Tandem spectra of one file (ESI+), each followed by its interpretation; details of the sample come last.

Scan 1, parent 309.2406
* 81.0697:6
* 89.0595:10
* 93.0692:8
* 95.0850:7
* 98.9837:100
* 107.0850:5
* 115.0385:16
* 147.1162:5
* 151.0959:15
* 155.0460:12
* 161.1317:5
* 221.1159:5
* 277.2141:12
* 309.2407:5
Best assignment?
Ion formula probably C19H33O3+. Another ion of the same compound would help confirm this. Some main peaks are unassigned, so the spectrum may be mixed. RT = 10.2 min

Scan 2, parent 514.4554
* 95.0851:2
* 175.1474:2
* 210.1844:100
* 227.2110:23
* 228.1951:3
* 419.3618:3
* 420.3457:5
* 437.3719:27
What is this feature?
Formula candidates: C29H60N3O4+ (93% of fragment height). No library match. RT = 10.2 min

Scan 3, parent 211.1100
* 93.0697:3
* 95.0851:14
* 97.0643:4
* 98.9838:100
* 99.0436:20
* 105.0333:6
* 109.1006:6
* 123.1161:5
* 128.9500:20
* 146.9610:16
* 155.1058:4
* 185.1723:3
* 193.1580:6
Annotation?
Small ions: 123.1161 C9H15+, 109.1006 C8H13+, 95.0851 C7H11+. No confident formula. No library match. RT = 10.2 min

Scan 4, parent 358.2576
* 81.0694:24 (C6H9+)
* 85.9816:19
* 87.0440:38 (C4H7O2+)
* 88.0755:20 (C4H10NO+)
* 95.0853:33 (C7H11+)
* 106.0857:100 (C4H12NO2+)
* 109.1010:21 (C8H13+)
* 113.0593:28 (C6H9O2+)
* 228.1105:18
* 298.3083:25
* 309.2030:25
* 333.2628:19
* 341.2095:26
* 358.2543:84 (C19H36NO5+ precursor)
What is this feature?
Ion formula probably C19H36NO5+. RT = 10.3 min.
Possible structures for C19H32O5 [M+NH4]+ (probability): 1-(2-hydroxy-5-oxo-2H-furan-3-yl)tridecyl acetate, CCCCCCCCCCCCC(OC(C)=O)C1=CC(=O)OC1O: 0.11; not listed: 0.89

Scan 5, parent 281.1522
* 95.0851:6 (C7H11+)
* 105.0332:17 (C7H5O+)
* 119.0850:4 (C9H11+)
* 121.1008:5 (C9H13+)
* 165.1269:5 (C11H17O+)
* 175.0747:99 (C11H11O2+)
* 203.1792:5
* 221.1902:6
* 235.1116:5 (C17H15O+)
* 235.1479:9 (C18H19+)
* 249.1838:34
* 263.1424:100 (C19H19O+)
* 263.1709:5
* 281.1523:63 (C19H21O2+ precursor)
Annotation?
Likely formula C19H20O2 ([M+H]+, ion C19H21O2+). RT = 10.3 min

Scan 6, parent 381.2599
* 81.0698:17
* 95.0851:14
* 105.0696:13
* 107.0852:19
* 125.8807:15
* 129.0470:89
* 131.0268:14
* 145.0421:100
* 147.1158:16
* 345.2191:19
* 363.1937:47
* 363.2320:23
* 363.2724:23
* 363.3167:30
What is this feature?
Ion formula probably C20H38NaO5+. This spectrum alone may not be enough to confirm it. RT = 10.3 min

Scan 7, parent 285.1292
* 225.0724:14 (C15H13S+)
* 226.0810:4
* 239.0879:20 (C16H15S+)
* 253.1025:4 (C17H17S+)
* 268.1266:100 (C18H20S+•)
* 285.1292:86 (C18H21OS+ precursor)
Best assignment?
Likely formula C18H20OS ([M+H]+, ion C18H21OS+). RT = 10.4 min

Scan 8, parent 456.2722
* 93.0697:6 (C7H9+)
* 95.0852:13 (C7H11+)
* 121.1010:14 (C9H13+)
* 141.0694:7 (C11H9+)
* 185.1532:13 (C11H21O2+)
* 197.0590:51 (C13H9O2+)
* 213.0896:19 (C14H13O2+)
* 303.1333:6
* 305.1522:6
* 317.1889:17
* 321.1469:40
* 333.1828:15
* 361.1781:76 (C24H25O3+)
* 379.1892:100 (C24H27O4+)
Annotation?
Ion formula probably C27H38NO5+. RT = 10.4 min

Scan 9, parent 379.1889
* 91.0538:11 (C7H7+)
* 121.1007:21 (C9H13+)
* 129.0695:11 (C10H9+)
* 141.0692:23 (C11H9+)
* 169.0640:8 (C12H9O+)
* 197.0589:100 (C13H9O2+)
* 213.0903:9 (C14H13O2+)
* 261.1271:7 (C19H17O+)
* 319.2065:9
* 321.1478:20 (C21H21O3+)
* 333.1868:7
* 347.2021:36
* 361.1786:28 (C24H25O3+)
* 379.1832:7
What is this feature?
Ion formula probably C24H27O4+. RT = 10.5 min.
Possible structures for C24H26O4 [M+H]+ (probability): [3-(2-bicyclo[2.2.1]heptanyl)-2-oxobutyl] 4-phenoxybenzoate, CC(C(=O)COC(=O)c1ccc(Oc2ccccc2)cc1)C1CC2CCC1C2: 0.13; not listed: 0.87

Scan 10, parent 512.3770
* 83.0852:5 (C6H11+)
* 85.1009:18 (C6H13+)
* 89.0593:10 (C4H9O2+)
* 99.1163:2
* 117.0541:100 (C5H9O3+)
* 133.0853:7 (C6H13O3+)
* 161.0802:11 (C7H13O4+)
* 177.1110:3
* 355.1947:5 (C15H31O9+)
* 512.3785:10 (C25H54NO9+ precursor)
Which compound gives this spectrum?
[M+NH4]+ of C25H50O9; probably CCCCCCCCCCOCCOCCOCCOCCOCCOCCOCC(=O)OC or a near isomer. Likely class: Carboxylic acids and derivatives. RT = 10.5 min.
Possible structures for C25H50O9 [M+NH4]+ (probability): CCCCCCCCCCOCCOCCOCCOCCOCCOCCOCC(=O)OC: 0.74; not listed: 0.26

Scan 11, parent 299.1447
* 81.0697:2
* 184.8881:4
* 225.0734:8
* 226.0804:6
* 239.0879:18 (C16H15S+)
* 253.0794:2
* 253.1033:24 (C17H17S+)
* 267.1169:2
* 281.1886:7
* 282.1422:93 (C19H22S+•)
* 299.1448:100 (C19H23OS+ precursor)
Best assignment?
Likely formula C19H22OS ([M+H]+, ion C19H23OS+). RT = 10.6 min

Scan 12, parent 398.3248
* 87.0756:23
* 95.0849:23 (C7H11+)
* 98.0960:19 (C6H12N+)
* 165.0896:29 (C10H13O2+)
* 177.0904:100 (C11H13O2+)
* 191.1050:25 (C12H15O2+)
* 219.1178:26
* 321.1834:25
* 362.8209:25
* 375.8395:24
* 380.2603:29
* 380.3153:24 (C23H42NO3+)
Annotation?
Ion formula probably C23H44NO4+. RT = 10.7 min

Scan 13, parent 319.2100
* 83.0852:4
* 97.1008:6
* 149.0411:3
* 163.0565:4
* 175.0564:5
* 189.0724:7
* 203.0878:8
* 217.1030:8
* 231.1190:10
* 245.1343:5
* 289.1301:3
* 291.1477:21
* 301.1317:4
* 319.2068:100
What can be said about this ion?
Small ions: 97.1008 C7H13+, 83.0852 C6H11+. No confident formula. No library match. RT = 10.8 min

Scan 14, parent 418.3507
* 81.0696:26 (C6H9+)
* 93.0695:14 (C7H9+)
* 95.0851:16 (C7H11+)
* 109.1007:9 (C8H13+)
* 133.1005:9 (C10H13+)
* 135.1163:20 (C10H15+)
* 149.1318:19 (C11H17+)
* 159.1161:43 (C12H15+)
* 173.1166:13 (C9H17O3+)
* 177.1265:54 (C12H17O+)
* 187.1320:8 (C10H19O3+)
* 209.1528:23 (C13H21O2+)
* 241.1788:100
* 254.2107:14
Identity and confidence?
Ion formula probably C23H48NO5+. Another ion of the same compound would help confirm this. RT = 10.8 min

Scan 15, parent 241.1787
* 79.0540:23 (C6H7+)
* 81.0696:100 (C6H9+)
* 85.0645:17 (C5H9O+)
* 91.0538:18 (C7H7+)
* 93.0695:72 (C7H9+)
* 95.0851:56 (C7H11+)
* 107.0851:22 (C8H11+)
* 117.0693:26 (C9H9+)
* 131.0849:26 (C10H11+)
* 133.1005:30
* 135.1161:73 (C10H15+)
* 149.1319:44 (C11H17+)
* 159.1161:89 (C12H15+)
* 177.1266:47 (C12H17O+)
What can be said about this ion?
A weak lead: FA 12:2;O ethyl ester, C14H24O3, [M+H]+. RT = 10.8 min

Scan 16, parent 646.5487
* 95.0854:4 (C7H11+)
* 192.1747:4
* 209.2002:3
* 210.1843:100 (C13H24NO+)
* 227.2109:11 (C13H27N2O+)
* 384.3239:4
* 401.3515:9 (C26H45N2O+)
* 402.3346:18 (C26H44NO2+)
* 418.3766:5 (C26H48N3O+)
* 419.3613:61 (C26H47N2O2+)
* 420.3462:7 (C26H46NO3+)
* 436.3866:4 (C26H50N3O2+)
* 437.3749:4
* 646.5475:3 (C39H72N3O4+ precursor)
Identity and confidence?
Ion formula probably C39H72N3O4+. RT = 10.8 min

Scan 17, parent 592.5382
* 95.0850:1
* 101.0205:1
* 131.9006:1
* 135.0794:1
* 163.1478:2 (C12H19+)
* 180.1738:6 (C12H22N+)
* 197.2000:31 (C12H25N2+)
* 198.1844:23 (C12H24NO+)
* 376.3657:1 (C24H46N3+)
* 377.3500:10 (C24H45N2O+)
* 378.3354:5 (C24H44NO2+)
* 394.3775:16 (C24H48N3O+)
* 574.5279:19 (C36H68N3O2+)
* 592.5386:100 (C36H70N3O3+ precursor)
Best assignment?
Ion formula probably C36H70N3O3+. RT = 10.9 min.
Possible structures for C36H69N3O3 [M+H]+ (probability): 1,14,27-triazacyclononatriacontane-2,15,28-trione, O=C1CCCCCCCCCCCNC(=O)CCCCCCCCCCCNC(=O)CCCCCCCCCCCN1: 0.53; not listed: 0.47

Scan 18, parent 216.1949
* 81.0697:19 (C6H9+)
* 83.0853:27 (C6H11+)
* 92.9000:10
* 95.0853:10 (C7H11+)
* 97.1007:18 (C7H13+)
* 107.0851:22 (C8H11+)
* 121.1003:13 (C9H13+)
* 133.9265:30
* 151.9373:100
* 163.1474:61 (C12H19+)
* 168.9808:11
* 174.9538:16
* 181.1579:33 (C12H21O+)
* 198.1843:12 (C12H24NO+)
What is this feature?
Composition C12H26NO2+; not identified further. RT = 11.0 min

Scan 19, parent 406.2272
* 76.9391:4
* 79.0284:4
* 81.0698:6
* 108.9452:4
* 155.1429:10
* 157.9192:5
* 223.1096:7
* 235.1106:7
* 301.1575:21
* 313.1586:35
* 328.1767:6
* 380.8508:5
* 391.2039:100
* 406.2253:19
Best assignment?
Small ions: 155.1429 C10H19O+, 81.0698 C6H9+. No confident formula. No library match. RT = 11.0 min

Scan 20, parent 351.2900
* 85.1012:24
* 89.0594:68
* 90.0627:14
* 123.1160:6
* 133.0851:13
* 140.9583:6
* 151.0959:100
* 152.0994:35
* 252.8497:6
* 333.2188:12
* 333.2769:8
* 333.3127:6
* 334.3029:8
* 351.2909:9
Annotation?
Small ions: 151.0959 C6H15O4+, 133.0851 C6H13O3+, 123.1160 C9H15+, 89.0594 C4H9O2+, 85.1012 C6H13+. No confident formula. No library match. RT = 11.0 min

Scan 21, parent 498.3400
* 141.0906:10 (C8H13O2+)
* 159.0798:28 (C11H11O+)
* 163.0749:8 (C10H11O2+)
* 165.0542:9 (C9H9O3+)
* 173.0957:7 (C12H13O+)
* 177.0902:100 (C11H13O2+)
* 191.1057:16 (C12H15O2+)
* 201.0903:17 (C13H13O2+)
* 219.1005:37 (C13H15O3+)
* 237.1112:33 (C13H17O4+)
* 251.1261:17 (C14H19O4+)
* 252.1344:82 (C14H20O4+•)
* 279.1939:8 (C17H27O3+)
* 436.3768:8
Identity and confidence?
Ion formula probably C27H48NO7+. RT = 11.1 min

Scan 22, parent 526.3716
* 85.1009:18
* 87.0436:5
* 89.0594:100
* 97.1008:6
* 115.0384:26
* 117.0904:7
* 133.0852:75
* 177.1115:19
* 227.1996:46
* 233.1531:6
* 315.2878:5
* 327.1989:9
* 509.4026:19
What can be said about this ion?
Formula candidates: C29H52NO7+ (87% of fragment height). If C29H52NO7+: main product ions: 315.2878 C19H39O3+, 233.1531 C15H21O2+, 227.1996 C14H27O2+, 117.0904 C6H13O2+, 115.0384 C5H7O3+, 97.1008 C7H13+, 87.0436 C4H7O2+, 85.1009 C6H13+. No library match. RT = 11.1 min

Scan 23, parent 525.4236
* 81.0696:14 (C6H9+)
* 95.0850:7 (C7H11+)
* 107.0850:6 (C8H11+)
* 161.1318:13 (C12H17+)
* 163.1471:27 (C12H19+)
* 179.1418:7 (C12H19O+)
* 181.1581:21 (C12H21O+)
* 195.1006:7 (C11H15O3+)
* 198.1842:46 (C12H24NO+)
* 214.1792:8 (C12H24NO2+)
* 221.1523:39 (C14H21O2+)
* 236.1755:13 (C15H24O2+•)
* 249.1834:81 (C16H25O2+)
* 266.1865:100 (C16H26O3+•)
Which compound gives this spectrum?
Ion formula probably C30H57N2O5+. RT = 11.1 min

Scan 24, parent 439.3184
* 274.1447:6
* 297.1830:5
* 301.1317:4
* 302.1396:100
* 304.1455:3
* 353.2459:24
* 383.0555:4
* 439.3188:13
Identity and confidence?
Ion formula probably C29H43O3+. May be an in-source fragment. Some main peaks are unassigned, so the spectrum may be mixed. RT = 11.2 min

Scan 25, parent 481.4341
* 105.0695:100 (C8H9+)
* 163.1113:12 (C11H15O+)
* 199.0744:10
* 219.1737:63 (C15H23O+)
* 225.1955:23 (C13H25N2O+)
* 226.1791:66 (C13H24NO2+)
* 243.2056:39 (C13H27N2O2+)
* 251.1062:21
* 303.1357:21
* 310.3085:57 (C20H40NO+)
* 327.3350:36 (C20H43N2O+)
* 403.1893:13
* 407.2003:10
* 481.4342:74 (C29H57N2O3+ precursor)
Annotation?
Likely formula C29H56N2O3 ([M+H]+, ion C29H57N2O3+). RT = 11.3 min

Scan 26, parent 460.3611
* 81.0697:44 (C6H9+)
* 83.0852:41 (C6H11+)
* 95.0851:43 (C7H11+)
* 97.1007:63 (C7H13+)
* 109.1005:41 (C8H13+)
* 111.1161:40 (C8H15+)
* 121.1004:21 (C9H13+)
* 123.1162:20 (C9H15+)
* 133.1001:17 (C10H13+)
* 135.1160:16 (C10H15+)
* 149.1317:16 (C11H17+)
* 273.2558:70
* 291.2664:100
* 323.2921:46 (C21H39O2+)
What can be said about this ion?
Likely formula C25H46O6 ([M+NH4]+, ion C25H50NO6+). Likely class: Fatty Acyls. RT = 11.3 min

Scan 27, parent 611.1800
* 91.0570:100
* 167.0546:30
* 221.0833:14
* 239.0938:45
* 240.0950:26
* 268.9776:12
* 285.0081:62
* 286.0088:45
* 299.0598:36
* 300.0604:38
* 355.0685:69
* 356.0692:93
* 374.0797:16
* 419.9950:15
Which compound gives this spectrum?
Likely siloxane background ion. A better scan would help confirm this. RT = 12.0 min

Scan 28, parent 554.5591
* 88.0102:2
* 89.9487:2
* 219.8236:2
* 225.2319:9 (C14H29N2+)
* 226.2154:13 (C14H28NO+)
* 253.2626:34 (C16H33N2+)
* 254.2468:95 (C16H32NO+)
* 271.2730:19 (C16H35N2O+)
* 281.2943:31 (C18H37N2+)
* 282.2777:100 (C18H36NO+)
* 299.3029:21
* 310.3094:14 (C20H40NO+)
* 351.3961:2
* 509.5013:41 (C32H65N2O2+)
Which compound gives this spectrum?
Ion formula probably C34H72N3O2+. Another ion of the same compound would help confirm this. RT = 12.1 min

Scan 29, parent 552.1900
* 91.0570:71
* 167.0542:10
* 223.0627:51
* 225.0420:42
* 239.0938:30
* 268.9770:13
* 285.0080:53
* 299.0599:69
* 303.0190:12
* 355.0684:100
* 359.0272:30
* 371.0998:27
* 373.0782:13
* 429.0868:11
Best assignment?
Likely siloxane background ion. RT = 12.3 min

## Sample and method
Source given for the study: environmental samples
Mass spectrometer: Q Exactive
Sample: extract: solid phase extraction (PPL), methanol; setting: Amazon rain-forest soil; material: soil dissolved organic matter; method: C18 reverse phase, positive mode, Q Exactive
Project: Soil DOM
Keywords: DOM, Dissolved Organic Matter, Environmnetal Metabolomics, Soil
